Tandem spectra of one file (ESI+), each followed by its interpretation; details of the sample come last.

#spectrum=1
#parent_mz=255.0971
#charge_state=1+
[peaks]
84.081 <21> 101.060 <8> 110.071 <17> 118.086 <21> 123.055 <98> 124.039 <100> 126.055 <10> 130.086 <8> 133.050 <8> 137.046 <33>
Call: Likely Nicotinamide riboside, NC(=O)c1ccc[n+](C2OC(CO)C(O)C2O)c1 or a close isomer (C11H15N2O5, [M]+). Elutes at 19 s.
Candidates, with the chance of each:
- 0.45 Nicotinamide riboside, NC(=O)c1ccc[n+](C2OC(CO)C(O)C2O)c1 as [M]+
- 0.17 O=C(NC1OC(CO)C(O)C1O)c1ccccn1 as [M+H]+
- 0.38 other
Annotated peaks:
- 84.081 C5H10N+ loss of C6H5NO5
- 101.060 C5H9O2+ loss of C6H6N2O3
- 118.086 C5H12NO2+ loss of C6H3NO3
- 123.055 C6H7N2O+ loss of C5H8O4
- 124.039 C6H6NO2+ loss of C5H9NO3
- 126.055 C6H8NO2+ loss of C5H7NO3
- 130.086 C6H12NO2+ loss of C5H3NO3
- 133.050 C5H9O4+ loss of C6H6N2O

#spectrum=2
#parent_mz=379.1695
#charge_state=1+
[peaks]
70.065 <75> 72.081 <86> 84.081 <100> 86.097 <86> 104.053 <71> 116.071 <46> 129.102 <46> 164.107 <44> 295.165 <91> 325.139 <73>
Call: Ion formula probably C15H27N2O9+. Elutes at 26 s.
Annotated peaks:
- 70.065 C4H8N+
- 72.081 C4H10N+
- 84.081 C5H10N+
- 86.097 C5H12N+
- 116.071 C5H10NO2+
- 129.102 C6H13N2O+
- 164.107 C10H14NO+
- 325.139 C15H21N2O6+ loss of 3 H2O

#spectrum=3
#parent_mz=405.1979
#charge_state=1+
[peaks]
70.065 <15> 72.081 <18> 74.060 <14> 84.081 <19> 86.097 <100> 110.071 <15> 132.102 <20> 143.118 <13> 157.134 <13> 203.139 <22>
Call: C16H29N4O8+; most likely C16H28N4O8 as [M+H]+. No structure assigned. Likely class: Polypeptides. Elutes at 35 s.
Annotated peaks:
- 70.065 C4H8N+
- 72.081 C4H10N+
- 74.060 C3H8NO+
- 84.081 C5H10N+
- 86.097 C5H12N+
- 110.071 C5H8N3+
- 132.102 C6H14NO2+
- 143.118 C7H15N2O+
- 157.134 C8H17N2O+
- 203.139 C9H19N2O3+

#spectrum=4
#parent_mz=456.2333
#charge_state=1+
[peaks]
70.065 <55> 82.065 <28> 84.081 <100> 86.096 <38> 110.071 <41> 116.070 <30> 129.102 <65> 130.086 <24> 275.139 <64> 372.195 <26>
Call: Ion formula probably C21H34N3O8+. Elutes at 40 s.
Annotated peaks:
- 70.065 C4H8N+
- 82.065 C5H8N+
- 84.081 C5H10N+
- 86.096 C5H12N+
- 110.071 C5H8N3+
- 116.070 C5H10NO2+
- 129.102 C6H13N2O+
- 130.086 C6H12NO2+
- 275.139 C15H19N2O3+ loss of C6H15NO5

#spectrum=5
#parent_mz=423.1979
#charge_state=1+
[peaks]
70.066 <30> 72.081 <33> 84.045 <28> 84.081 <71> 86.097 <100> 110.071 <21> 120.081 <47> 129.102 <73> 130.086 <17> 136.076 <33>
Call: Ion formula probably C17H31N2O10+. Elutes at 42 s.
Candidates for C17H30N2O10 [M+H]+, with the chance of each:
- 0.07 N-Fructosyl isoleucylglutamate, CCC(C)C(NCC1(O)OCC(O)C(O)C1O)C(=O)NC(CCC(=O)O)C(=O)O
- 0.03 CC(C)CC(NCC(=O)C(O)C(O)C(O)CO)C(=O)NC(CCC(=O)O)C(=O)O (in silico)
- 0.90 other
Annotated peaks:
- 70.066 C4H8N+
- 72.081 C4H10N+
- 84.045 C4H6NO+
- 84.081 C5H10N+
- 86.097 C5H12N+
- 120.081 C8H10N+
- 129.102 C6H13N2O+
- 130.086 C6H12NO2+
- 136.076 C8H10NO+

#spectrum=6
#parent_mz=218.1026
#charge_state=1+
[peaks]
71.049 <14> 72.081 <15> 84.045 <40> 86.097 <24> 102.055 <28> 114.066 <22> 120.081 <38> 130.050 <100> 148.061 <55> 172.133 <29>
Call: Tentatively 2-(butanoylamino)pentanedioic acid, CCCC(=O)NC(CCC(=O)O)C(=O)O or a related isomer (C9H15NO5, [M+H]+). Elutes at 42 s.
Candidates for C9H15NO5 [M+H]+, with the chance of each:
- 0.34 2-(butanoylamino)pentanedioic acid, CCCC(=O)NC(CCC(=O)O)C(=O)O
- 0.66 other
Annotated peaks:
- 71.049 C4H7O+ loss of C5H9NO4
- 72.081 C4H10N+ loss of C5H6O5
- 84.045 C4H6NO+ loss of C5H10O4
- 86.097 C5H12N+ loss of C4H4O5
- 102.055 C4H8NO2+ loss of C5H8O3
- 120.081 C8H10N+ loss of CH6O5
- 130.050 C5H8NO3+ loss of C4H8O2
- 148.061 C5H10NO4+ loss of C4H6O

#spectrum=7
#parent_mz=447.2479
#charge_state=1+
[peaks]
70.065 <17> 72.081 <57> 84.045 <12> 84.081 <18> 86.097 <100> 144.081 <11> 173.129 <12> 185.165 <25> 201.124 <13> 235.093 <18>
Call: By mass alone: 173.129 C8H17N2O2+, 144.081 C10H10N+, 86.097 C5H12N+, 84.081 C5H10N+, 84.045 C4H6NO+, 72.081 C4H10N+, 70.065 C4H8N+. Candidate ion formulas, none certain: C24H35N2O6+ 0.28. Elutes at 45 s.

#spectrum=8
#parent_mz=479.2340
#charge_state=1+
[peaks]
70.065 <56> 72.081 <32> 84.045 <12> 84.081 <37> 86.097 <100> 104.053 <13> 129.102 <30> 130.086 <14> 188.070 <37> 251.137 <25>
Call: Ion formula probably C19H35N4O10+. This ion alone may not settle the call. Elutes at 49 s.
Annotated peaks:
- 70.065 C4H8N+
- 72.081 C4H10N+
- 84.045 C4H6NO+
- 84.081 C5H10N+
- 86.097 C5H12N+
- 129.102 C6H13N2O+
- 130.086 C6H12NO2+
- 188.070 C11H10NO2+

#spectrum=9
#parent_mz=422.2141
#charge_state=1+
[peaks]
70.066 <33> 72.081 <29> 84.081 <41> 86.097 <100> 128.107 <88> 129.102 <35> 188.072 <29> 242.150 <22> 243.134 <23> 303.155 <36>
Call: Neutral losses: C6H12O6 to 242.150. By mass alone: 86.097 C5H12N+, 84.081 C5H10N+, 72.081 C4H10N+, 70.066 C4H8N+. Elutes at 50 s.

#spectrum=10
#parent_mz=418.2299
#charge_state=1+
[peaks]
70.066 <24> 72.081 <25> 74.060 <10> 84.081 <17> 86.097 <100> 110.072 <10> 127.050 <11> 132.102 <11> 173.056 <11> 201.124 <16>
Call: By mass alone: 132.102 C6H14NO2+, 127.050 C5H7N2O2+, 86.097 C5H12N+, 84.081 C5H10N+, 74.060 C3H8NO+, 72.081 C4H10N+, 70.066 C4H8N+. Candidate ion formulas, none certain: C17H32N5O7+ 0.15. Elutes at 50 s.

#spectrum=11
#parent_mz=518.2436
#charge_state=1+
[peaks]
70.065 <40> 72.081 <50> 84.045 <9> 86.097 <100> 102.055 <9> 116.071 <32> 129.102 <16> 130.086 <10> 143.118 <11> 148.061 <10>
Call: By mass alone: 143.118 C7H15N2O+, 116.071 C5H10NO2+, 102.055 C4H8NO2+, 86.097 C5H12N+, 84.045 C4H6NO+, 72.081 C4H10N+, 70.065 C4H8N+. Candidate ion formulas, none certain: C33H32N3O3+ 0.10. Elutes at 53 s.

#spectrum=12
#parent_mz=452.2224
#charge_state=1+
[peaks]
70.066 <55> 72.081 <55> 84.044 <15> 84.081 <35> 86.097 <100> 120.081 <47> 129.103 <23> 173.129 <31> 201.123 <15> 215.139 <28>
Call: By mass alone: 129.103 C6H13N2O+, 120.081 C8H10N+, 86.097 C5H12N+, 84.081 C5H10N+, 84.044 C4H6NO+, 72.081 C4H10N+, 70.066 C4H8N+. Candidate ion formulas, none certain: C22H34N3O5S+ 0.09. Elutes at 56 s.

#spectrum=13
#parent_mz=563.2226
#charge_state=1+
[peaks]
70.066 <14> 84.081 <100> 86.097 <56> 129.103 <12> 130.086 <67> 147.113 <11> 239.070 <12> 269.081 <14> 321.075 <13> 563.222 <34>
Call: Ion formula probably C27H35N2O11+. Elutes at 61 s.
Annotated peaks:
- 70.066 C4H8N+
- 84.081 C5H10N+
- 86.097 C5H12N+
- 129.103 C6H13N2O+
- 130.086 C6H12NO2+
- 147.113 C6H15N2O2+
- 239.070 C15H11O3+
- 269.081 C16H13O4+
- 563.222 C27H35N2O11+ (precursor)

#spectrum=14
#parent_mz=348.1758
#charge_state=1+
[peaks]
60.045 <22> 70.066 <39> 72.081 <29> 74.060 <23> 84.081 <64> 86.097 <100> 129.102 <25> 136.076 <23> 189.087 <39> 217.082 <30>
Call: C14H26N3O7+; most likely C14H25N3O7 as [M+H]+. No structure assigned. Elutes at 64 s.
Candidates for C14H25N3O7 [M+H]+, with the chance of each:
- 0.08 Thr-Asp-Leu, CC(C)CC(NC(=O)C(CC(=O)O)NC(=O)C(N)C(C)O)C(=O)O
- 0.05 Thr-Asp-Ile, CCC(C)C(NC(=O)C(CC(=O)O)NC(=O)C(N)C(C)O)C(=O)O
- 0.05 Ser-Glu-Leu, CC(C)CC(NC(=O)C(CCC(=O)O)NC(=O)C(N)CO)C(=O)O
- 0.82 other
Annotated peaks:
- 60.045 C2H6NO+
- 70.066 C4H8N+
- 72.081 C4H10N+
- 74.060 C3H8NO+
- 84.081 C5H10N+
- 86.097 C5H12N+
- 129.102 C6H13N2O+
- 136.076 C8H10NO+
- 189.087 C7H13N2O4+ loss of C7H13NO3
- 217.082 C8H13N2O5+ loss of C6H13NO2

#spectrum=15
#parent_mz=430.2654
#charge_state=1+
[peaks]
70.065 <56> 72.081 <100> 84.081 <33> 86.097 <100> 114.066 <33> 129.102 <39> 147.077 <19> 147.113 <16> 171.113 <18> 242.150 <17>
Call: C19H36N5O6+; most likely C19H35N5O6 as [M+H]+. No structure assigned. This scan alone may not settle the call. Elutes at 64 s.
Annotated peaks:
- 70.065 C4H8N+
- 72.081 C4H10N+
- 84.081 C5H10N+
- 86.097 C5H12N+
- 114.066 C4H8N3O+
- 129.102 C6H13N2O+
- 147.077 C5H11N2O3+
- 147.113 C6H15N2O2+
- 171.113 C8H15N2O2+
- 242.150 C11H20N3O3+ loss of C8H16N2O3
